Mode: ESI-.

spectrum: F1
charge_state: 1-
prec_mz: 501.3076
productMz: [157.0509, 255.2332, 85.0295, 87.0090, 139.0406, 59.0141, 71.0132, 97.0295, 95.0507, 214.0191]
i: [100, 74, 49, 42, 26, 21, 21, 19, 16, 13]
Fragments with one fitting formula: 157.0509 C7H9O4-, 139.0406 C7H7O3-, 97.0295 C5H5O2-, 95.0507 C6H7O-, 87.0090 C3H3O3-, 85.0295 C4H5O2-, 59.0141 C2H3O2-. Formula: undetermined. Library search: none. It comes off at 392 s. Collision energy 28.

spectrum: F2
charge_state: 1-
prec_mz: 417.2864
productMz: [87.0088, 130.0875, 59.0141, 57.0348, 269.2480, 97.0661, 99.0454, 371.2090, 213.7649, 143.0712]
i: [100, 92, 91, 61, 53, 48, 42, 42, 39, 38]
ion: ["C3H3O3-", null, "C2H3O2-", "C3H5O-", "C17H33O2-", "C6H9O-", "C5H7O2-", null, null, "C7H11O3-"]
Best ion formula, uncertain: C22H41O7-. It comes off at 392 s. Collision energy 28.

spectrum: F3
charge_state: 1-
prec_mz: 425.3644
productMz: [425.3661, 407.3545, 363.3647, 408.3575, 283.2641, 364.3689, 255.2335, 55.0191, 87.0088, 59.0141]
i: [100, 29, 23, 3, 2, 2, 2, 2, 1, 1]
ion: ["precursor", "C26H47O3- (H2O lost)", "C25H47O- (CH2O3 lost)", null, "C18H35O2-", null, "C16H31O2-", "C3H3O-", "C3H3O3-", "C2H3O2-"]
C26H49O4-; most likely C26H50O4 as [M-H]-. No structure assigned. Class: Fatty Acyls. It comes off at 393 s. Collision energy 28.
Structure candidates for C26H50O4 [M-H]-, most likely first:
- Hexacosanedioate, O=C(O)CCCCCCCCCCCCCCCCCCCCCCCCC(=O)O (0.30)
- 2,2-bis(6-methylheptyl)decanedioic acid, CC(C)CCCCCC(CCCCCCCC(=O)O)(CCCCCC(C)C)C(=O)O (0.03)
- other (0.67)

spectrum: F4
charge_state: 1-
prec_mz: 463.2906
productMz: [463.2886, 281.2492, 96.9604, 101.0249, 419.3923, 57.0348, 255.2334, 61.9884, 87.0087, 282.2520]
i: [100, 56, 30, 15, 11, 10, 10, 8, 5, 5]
Fragments with one fitting formula: 101.0249 C4H5O3-, 87.0087 C3H3O3-, 57.0348 C3H5O-. Formula: undetermined. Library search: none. It comes off at 393 s. Collision energy 28.

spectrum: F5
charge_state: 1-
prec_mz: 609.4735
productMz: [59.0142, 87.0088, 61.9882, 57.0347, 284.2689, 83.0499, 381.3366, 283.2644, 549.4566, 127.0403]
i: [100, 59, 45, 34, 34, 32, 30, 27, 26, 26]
Fragments with one fitting formula: 127.0403 C6H7O3-, 87.0088 C3H3O3-, 59.0142 C2H3O2-, 57.0347 C3H5O-. Formula: undetermined. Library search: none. It comes off at 394 s. Collision energy 28.

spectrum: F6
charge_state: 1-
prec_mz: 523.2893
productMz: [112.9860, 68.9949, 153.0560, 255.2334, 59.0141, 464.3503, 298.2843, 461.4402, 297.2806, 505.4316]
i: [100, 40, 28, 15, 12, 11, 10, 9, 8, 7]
ion: ["C2F3O2-", "CF3-", "C8H9O3-", "C16H31O2-", "C2H3O2-", null, null, null, "C19H37O2-", null]
C26H42F3O7-; most likely C24H42O5 as [M+CF3COO]-. No structure assigned. This ion alone may not settle the call. It comes off at 394 s. Collision energy 28.

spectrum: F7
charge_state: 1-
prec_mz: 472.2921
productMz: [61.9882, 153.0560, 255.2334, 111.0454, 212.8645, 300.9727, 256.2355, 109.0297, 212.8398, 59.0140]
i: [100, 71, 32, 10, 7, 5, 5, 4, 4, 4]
Fragments with one fitting formula: 153.0560 C8H9O3-, 111.0454 C6H7O2-. Formula: undetermined. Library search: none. It comes off at 395 s. Collision energy 28.

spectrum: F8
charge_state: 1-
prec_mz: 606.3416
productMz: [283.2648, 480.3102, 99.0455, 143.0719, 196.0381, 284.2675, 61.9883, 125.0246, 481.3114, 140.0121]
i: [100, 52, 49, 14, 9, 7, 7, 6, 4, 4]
ion: ["C18H35O2-", "C23H47NO7P-", "C5H7O2-", "C7H11O3-", "C5H11NO5P-", null, null, "C6H5O3-", null, null]
Likely the lipid PE 24:2;O2 (C29H54NO10P, [M-H]-). It comes off at 395 s. Collision energy 28.

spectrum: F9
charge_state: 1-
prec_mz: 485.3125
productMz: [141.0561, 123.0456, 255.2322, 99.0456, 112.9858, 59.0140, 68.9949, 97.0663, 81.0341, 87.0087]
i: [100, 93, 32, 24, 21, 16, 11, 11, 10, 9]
ion: ["C7H9O3-", "C7H7O2-", null, "C5H7O2-", null, "C2H3O2-", null, "C6H9O-", "C5H5O-", "C3H3O3-"]
Best ion formula, uncertain: C26H45O8-. It comes off at 395 s. Collision energy 28.

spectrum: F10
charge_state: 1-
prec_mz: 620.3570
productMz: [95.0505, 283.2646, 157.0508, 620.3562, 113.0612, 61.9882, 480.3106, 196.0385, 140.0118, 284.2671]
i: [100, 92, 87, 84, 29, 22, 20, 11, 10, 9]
Ranked ion formulas (unconfirmed): C30H55NO10P- (score 0.87, explains 85%). Assuming C30H55NO10P-: fragment formulas: 480.3106 C23H47NO7P-, 283.2646 C18H35O2-, 196.0385 C5H11NO5P-, 157.0508 C7H9O4-, 140.0118 C2H7NO4P-, 113.0612 C6H9O2-, 95.0505 C6H7O-. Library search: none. It comes off at 396 s. Collision energy 28.

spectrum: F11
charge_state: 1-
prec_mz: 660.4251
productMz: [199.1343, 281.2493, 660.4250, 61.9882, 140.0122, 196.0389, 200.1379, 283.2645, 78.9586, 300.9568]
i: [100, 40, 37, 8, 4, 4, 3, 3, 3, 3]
ion: ["C11H19O3-", "C18H33O2-", "precursor", null, "C2H7NO4P-", null, null, null, null, null]
Best ion formula, uncertain: C34H63NO9P-. It comes off at 397 s. Collision energy 28.

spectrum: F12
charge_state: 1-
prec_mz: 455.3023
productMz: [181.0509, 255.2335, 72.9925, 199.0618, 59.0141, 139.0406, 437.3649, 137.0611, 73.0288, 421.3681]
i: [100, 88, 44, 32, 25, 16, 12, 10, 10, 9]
ion: ["C9H9O4-", "C16H31O2-", "C2HO3-", "C9H11O5-", "C2H3O2-", "C7H7O3-", null, "C8H9O2-", "C3H5O2-", null]
Best ion formula, uncertain: C25H43O7-. The spectrum may be mixed. It comes off at 397 s. Collision energy 28.

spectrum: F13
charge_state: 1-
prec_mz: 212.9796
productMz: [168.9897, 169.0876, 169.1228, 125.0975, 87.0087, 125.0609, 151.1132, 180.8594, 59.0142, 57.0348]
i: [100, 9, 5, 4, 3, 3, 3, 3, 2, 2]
ion: ["C3F7- (CO2 lost)", null, null, null, null, null, null, null, null, null]
[M-H]- of C4HF7O2; probably PFBA, O=C(O)C(F)(F)C(F)(F)C(F)(F)F or a near isomer. Class: Alkyl halides. It comes off at 399 s. Collision energy 28.
Structure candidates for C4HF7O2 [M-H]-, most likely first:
- PFBA, O=C(O)C(F)(F)C(F)(F)C(F)(F)F (0.49)
- other (0.51)

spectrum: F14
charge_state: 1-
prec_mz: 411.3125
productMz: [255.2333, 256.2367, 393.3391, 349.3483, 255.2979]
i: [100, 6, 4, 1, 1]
Ranked ion formulas (unconfirmed): C24H43O5- (score 0.74, explains 61%). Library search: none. It comes off at 399 s. Collision energy 28.

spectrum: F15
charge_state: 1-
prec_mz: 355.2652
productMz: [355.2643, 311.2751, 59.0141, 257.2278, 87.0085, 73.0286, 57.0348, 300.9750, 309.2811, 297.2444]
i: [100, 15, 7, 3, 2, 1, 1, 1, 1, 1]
ion: ["precursor", "C23H35- (CO2 lost)", "C2H3O2-", "C19H29- (C5H6O2 lost)", null, "C3H5O2-", "C3H5O-", null, null, null]
Tentatively the lipid FA 24:6 (C24H36O2, [M-H]-). It comes off at 400 s. Collision energy 28.

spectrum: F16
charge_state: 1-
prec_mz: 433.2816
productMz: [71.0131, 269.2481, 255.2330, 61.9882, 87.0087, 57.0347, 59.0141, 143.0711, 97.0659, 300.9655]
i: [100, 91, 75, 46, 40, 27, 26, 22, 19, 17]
Fragments with one fitting formula: 97.0659 C6H9O-, 87.0087 C3H3O3-, 59.0141 C2H3O2-, 57.0347 C3H5O-. Ranked ion formulas (unconfirmed): C23H37N4O4- (score 0.11, explains 91%). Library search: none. It comes off at 400 s. Collision energy 28.

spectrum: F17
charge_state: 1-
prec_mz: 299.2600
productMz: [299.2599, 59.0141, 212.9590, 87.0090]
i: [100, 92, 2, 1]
ion: ["precursor", "C2H3O2-", null, null]
The ion is C18H35O3-. Class: Fatty Acyls. This scan alone may not settle the call. It comes off at 400 s. Collision energy 28.

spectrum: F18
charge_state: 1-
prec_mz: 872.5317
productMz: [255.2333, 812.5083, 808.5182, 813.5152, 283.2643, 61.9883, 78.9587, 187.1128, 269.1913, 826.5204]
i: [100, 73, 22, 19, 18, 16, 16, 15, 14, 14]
ion: ["C16H31O2-", "C43H75NO11P- (C2H4O2 lost)", null, "C43H76NO11P-•", "C18H35O2-", null, "O3P-", "C13H15O-", "C19H25O-", null]
Best ion formula, uncertain: C45H79NO13P-. It comes off at 401 s. Collision energy 28.

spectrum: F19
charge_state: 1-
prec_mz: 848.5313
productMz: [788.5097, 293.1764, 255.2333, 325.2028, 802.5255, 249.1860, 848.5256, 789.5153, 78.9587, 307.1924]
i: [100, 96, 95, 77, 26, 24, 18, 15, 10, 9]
ion: ["C41H75NO11P- (C2H4O2 lost)", "C17H25O4-", "C16H31O2-", "C18H29O5-", "C42H77NO11P- (CH2O2 lost)", "C16H25O2-", "precursor", null, "O3P-", "C18H27O4-"]
Best ion formula, uncertain: C43H79NO13P-. It comes off at 402 s. Collision energy 28.

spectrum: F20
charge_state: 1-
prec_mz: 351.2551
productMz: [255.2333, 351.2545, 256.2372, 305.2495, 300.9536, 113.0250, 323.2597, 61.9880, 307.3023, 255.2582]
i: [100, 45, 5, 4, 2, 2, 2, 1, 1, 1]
ion: ["C16H31O2- (C5H4O2 lost)", "precursor", null, null, null, null, null, null, null, null]
Best ion formula, uncertain: C21H35O4-. This scan alone may not settle the call. It comes off at 402 s. Collision energy 28.

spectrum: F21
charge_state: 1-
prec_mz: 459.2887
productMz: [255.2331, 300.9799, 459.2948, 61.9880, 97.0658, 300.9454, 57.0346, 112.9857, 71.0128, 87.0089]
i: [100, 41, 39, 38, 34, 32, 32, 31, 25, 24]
Best ion formula, uncertain: C25H44ClO5-. This ion alone may not settle the call. It comes off at 403 s. Collision energy 28.

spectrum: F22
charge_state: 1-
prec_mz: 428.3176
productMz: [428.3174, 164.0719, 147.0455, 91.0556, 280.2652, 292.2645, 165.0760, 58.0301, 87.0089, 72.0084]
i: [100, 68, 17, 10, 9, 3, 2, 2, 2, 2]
ion: ["precursor", "C9H10NO2-", "C9H7O2-", "C7H7-", "C18H34NO-", "C19H34NO-", null, null, null, null]
Tentatively the lipid FA 18:1 amide of phenylalanine (C27H43NO3, [M-H]-). It comes off at 403 s. Collision energy 28.

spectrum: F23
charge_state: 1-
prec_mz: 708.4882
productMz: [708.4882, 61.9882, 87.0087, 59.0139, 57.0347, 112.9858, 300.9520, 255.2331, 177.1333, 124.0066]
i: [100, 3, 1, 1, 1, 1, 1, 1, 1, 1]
Fragments with one fitting formula: 87.0087 C3H3O3-, 59.0139 C2H3O2-, 57.0347 C3H5O-. Formula: undetermined. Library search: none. It comes off at 404 s. Collision energy 28.

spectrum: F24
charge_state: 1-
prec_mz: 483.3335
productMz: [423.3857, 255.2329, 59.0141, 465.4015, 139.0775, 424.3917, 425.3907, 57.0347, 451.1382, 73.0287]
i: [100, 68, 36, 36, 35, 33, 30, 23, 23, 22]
Best ion formula, uncertain: C27H47O7-. This ion alone may not settle the call. It comes off at 404 s. Collision energy 28.

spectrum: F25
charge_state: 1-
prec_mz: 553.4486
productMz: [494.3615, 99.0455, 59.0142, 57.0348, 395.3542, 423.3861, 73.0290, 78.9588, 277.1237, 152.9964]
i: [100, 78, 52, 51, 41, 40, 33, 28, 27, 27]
ion: [null, "C5H7O2-", "C2H3O2-", "C3H5O-", "C25H47O3-", "C27H51O3-", "C3H5O2-", null, null, null]
Best ion formula, uncertain: C33H61O6-. It comes off at 404 s. Collision energy 28.

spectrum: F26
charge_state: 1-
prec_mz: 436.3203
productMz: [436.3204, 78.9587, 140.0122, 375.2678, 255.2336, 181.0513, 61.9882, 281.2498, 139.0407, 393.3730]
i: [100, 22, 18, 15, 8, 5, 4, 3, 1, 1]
Ranked ion formulas (unconfirmed): C22H47NO5P- (score 0.70, explains 82%). Assuming C22H47NO5P-: fragment formulas: 375.2678 C20H40O4P-, 281.2498 C18H33O2-, 255.2336 C16H31O2-, 140.0122 C2H7NO4P-, 78.9587 O3P-. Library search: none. It comes off at 405 s. Collision energy 28.

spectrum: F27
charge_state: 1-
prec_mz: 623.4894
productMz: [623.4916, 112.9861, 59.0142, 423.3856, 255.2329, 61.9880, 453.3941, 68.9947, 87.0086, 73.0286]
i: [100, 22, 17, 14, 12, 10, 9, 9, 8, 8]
ion: ["precursor", null, "C2H3O2-", "C27H51O3-", "C16H31O2-", null, "C28H53O4-", null, "C3H3O3-", null]
Best ion formula, uncertain: C37H67O7-. It comes off at 406 s. Collision energy 28.

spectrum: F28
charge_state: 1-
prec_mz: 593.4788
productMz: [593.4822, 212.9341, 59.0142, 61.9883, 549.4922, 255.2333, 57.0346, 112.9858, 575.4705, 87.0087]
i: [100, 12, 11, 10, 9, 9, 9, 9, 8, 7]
Best ion formula, uncertain: C36H65O6-. It comes off at 406 s. Collision energy 28.

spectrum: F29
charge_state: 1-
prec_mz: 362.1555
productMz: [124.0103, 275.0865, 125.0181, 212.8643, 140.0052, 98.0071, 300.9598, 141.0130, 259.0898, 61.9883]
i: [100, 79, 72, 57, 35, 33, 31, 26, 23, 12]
Ranked ion formulas (unconfirmed): C18H24N3O3S- (score 0.17, explains 69%). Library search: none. It comes off at 407 s. Collision energy 28.

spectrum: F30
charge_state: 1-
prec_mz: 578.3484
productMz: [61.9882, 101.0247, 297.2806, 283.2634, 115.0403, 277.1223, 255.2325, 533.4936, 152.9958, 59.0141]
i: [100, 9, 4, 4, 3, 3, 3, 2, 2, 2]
ion: [null, "C4H5O3-", "C19H37O2-", null, null, null, null, null, null, null]
The ion is C28H53NO9P-. Class: Glycerophospholipids. This scan alone may not settle the call. It comes off at 407 s. Collision energy 28.

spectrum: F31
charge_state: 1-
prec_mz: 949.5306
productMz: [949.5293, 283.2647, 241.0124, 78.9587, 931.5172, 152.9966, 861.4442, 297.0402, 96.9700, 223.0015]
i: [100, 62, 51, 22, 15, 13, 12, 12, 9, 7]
ion: ["precursor", "C18H35O2-", "C6H10O8P-", "O3P-", "C47H80O16P- (H2O lost)", "C3H6O5P-", "C42H70O16P- (C5H12O lost)", "C16H9O6-", "H2O4P-", "C6H8O7P-"]
[M-H]- of C47H83O17P; a weak lead is CCC=CCC(O)C=CC1OC(O)CC(O)C1CC=CCCCC(=O)OC(COC(=O)CCCCCCCCCCCCCCCCC)COP(=O)(O)OC1C(O)C(O)C(O)C(O)C1O or something close to it. It comes off at 408 s. Collision energy 28.

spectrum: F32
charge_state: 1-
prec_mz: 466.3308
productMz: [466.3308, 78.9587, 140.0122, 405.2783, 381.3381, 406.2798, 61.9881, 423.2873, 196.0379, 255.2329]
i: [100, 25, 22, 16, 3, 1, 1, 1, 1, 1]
ion: ["precursor", "O3P-", "C2H7NO4P-", "C21H42O5P- (C2H7NO lost)", null, null, null, null, null, null]
Tentatively the lipid LPE O-18:0 (C23H50NO6P, [M-H]-). It comes off at 409 s. Collision energy 28.

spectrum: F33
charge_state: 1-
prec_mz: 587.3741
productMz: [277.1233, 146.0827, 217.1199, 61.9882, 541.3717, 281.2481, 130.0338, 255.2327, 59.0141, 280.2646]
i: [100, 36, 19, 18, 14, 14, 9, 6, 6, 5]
ion: [null, "C6H12NO3-", "C9H17N2O4-", null, null, "C18H33O2-", "C5H8NOS-", "C16H31O2-", "C2H3O2-", "C18H34NO-"]
Best ion formula, uncertain: C30H55N2O7S-. It comes off at 409 s. Collision energy 28.

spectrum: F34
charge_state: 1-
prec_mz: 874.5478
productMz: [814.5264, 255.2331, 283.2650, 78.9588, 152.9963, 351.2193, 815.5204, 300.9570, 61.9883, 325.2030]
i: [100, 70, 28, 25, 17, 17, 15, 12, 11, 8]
ion: ["C43H77NO11P- (C2H4O2 lost)", "C16H31O2-", "C18H35O2-", "O3P-", "C3H6O5P-", "C20H31O5-", null, null, null, "C18H29O5-"]
Best ion formula, uncertain: C45H81NO13P-. It comes off at 410 s. Collision energy 28.

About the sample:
Organism: Mus musculus
Acquired on: Thermo Q Exactive HF hybrid Orbitrap
Medium: standard chow diet
Material: liver
Title: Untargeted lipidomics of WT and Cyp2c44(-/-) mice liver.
